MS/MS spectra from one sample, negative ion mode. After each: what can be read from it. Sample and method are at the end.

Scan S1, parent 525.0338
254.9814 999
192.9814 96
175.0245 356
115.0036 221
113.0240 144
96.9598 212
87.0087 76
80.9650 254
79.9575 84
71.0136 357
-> [M-H]- of C21H18O14S; a weak lead is O=C(O)C1OC(Oc2cc(O)c3c(=O)cc(-c4ccc(O)cc4)oc3c2)C(OS(=O)(=O)O)C(O)C1O or something close to it.
Assigned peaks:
  m/z 71.0136 C3H3O2-
  m/z 80.9650 HO3S-
  m/z 87.0087 C3H3O3-
  m/z 96.9598 HO4S-
  m/z 113.0240 C5H5O3-
  m/z 115.0036 C4H3O4-
  m/z 175.0245 C6H7O6-
  m/z 192.9814 C5H5O6S-
  m/z 254.9814 C6H7O9S-

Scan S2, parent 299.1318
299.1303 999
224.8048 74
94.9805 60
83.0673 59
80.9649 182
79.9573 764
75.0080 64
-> Ion C15H23O4S-, likely [M-H]- of C15H24O4S; structure open.
Ranked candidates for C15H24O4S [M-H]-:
  CC(C)C1=CC2C(CCC2(C)O)C(=CS(=O)(=O)O)CC1: 0.27
  (3,5-ditert-butyl-4-hydroxyphenyl)methanesulfonic acid, CC(C)(C)c1cc(CS(=O)(=O)O)cc(C(C)(C)C)c1O: 0.05
  not listed: 0.68
Assigned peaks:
  m/z 75.0080 C2H3O3-
  m/z 80.9649 HO3S-
  m/z 94.9805 CH3O3S-
  m/z 299.1303 C15H23O4S- precursor

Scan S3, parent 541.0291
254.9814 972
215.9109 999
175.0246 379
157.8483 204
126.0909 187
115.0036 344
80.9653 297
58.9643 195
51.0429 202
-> Reads as inorganic or metal-containing ion.

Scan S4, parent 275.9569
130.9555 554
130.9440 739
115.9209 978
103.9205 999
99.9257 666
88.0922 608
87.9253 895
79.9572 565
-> Reads as inorganic or metal-containing ion.

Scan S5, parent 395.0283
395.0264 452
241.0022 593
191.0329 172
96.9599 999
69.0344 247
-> Ion formula probably C13H15O12S-.
Assigned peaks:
  m/z 69.0344 C4H5O-
  m/z 96.9599 HO4S-
  m/z 241.0022 C6H9O8S- loss of C7H6O4
  m/z 395.0264 C13H15O12S- precursor

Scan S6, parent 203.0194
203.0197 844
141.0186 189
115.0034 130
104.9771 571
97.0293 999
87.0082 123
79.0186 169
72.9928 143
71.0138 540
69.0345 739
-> [M-H]- of C7H8O7; best candidate, uncertain: Daucic acid, O=C(O)C1=CC(O)C(O)C(C(=O)O)O1.
Ranked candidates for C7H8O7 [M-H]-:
  Daucic acid, O=C(O)C1=CC(O)C(O)C(C(=O)O)O1: 0.61
  O=C(O)CC(O)C1OC(=O)C(O)=C1O: 0.04
  not listed: 0.35
Assigned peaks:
  m/z 69.0345 C4H5O- loss of C3H2O6
  m/z 71.0138 C3H3O2- loss of C4H4O5
  m/z 72.9928 C2HO3- loss of C5H6O4
  m/z 79.0186 C5H3O- loss of C2H4O6
  m/z 87.0082 C3H3O3- loss of C4H4O4
  m/z 97.0293 C5H5O2- loss of C2H2O5
  m/z 115.0034 C4H3O4- loss of C3H4O3
  m/z 141.0186 C6H5O4- loss of CH2O3
  m/z 203.0197 C7H7O7- precursor

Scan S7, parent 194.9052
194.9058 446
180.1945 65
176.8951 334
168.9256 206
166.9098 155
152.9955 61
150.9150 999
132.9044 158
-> Reads as inorganic or metal-containing ion.

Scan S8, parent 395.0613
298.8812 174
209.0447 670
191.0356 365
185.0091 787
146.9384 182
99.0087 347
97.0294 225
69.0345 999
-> Ion formula probably C17H15O11-.
Assigned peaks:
  m/z 69.0345 C4H5O-
  m/z 97.0294 C5H5O2-
  m/z 99.0087 C4H3O3-
  m/z 185.0091 C7H5O6-
  m/z 209.0447 C10H9O5- loss of C7H6O6
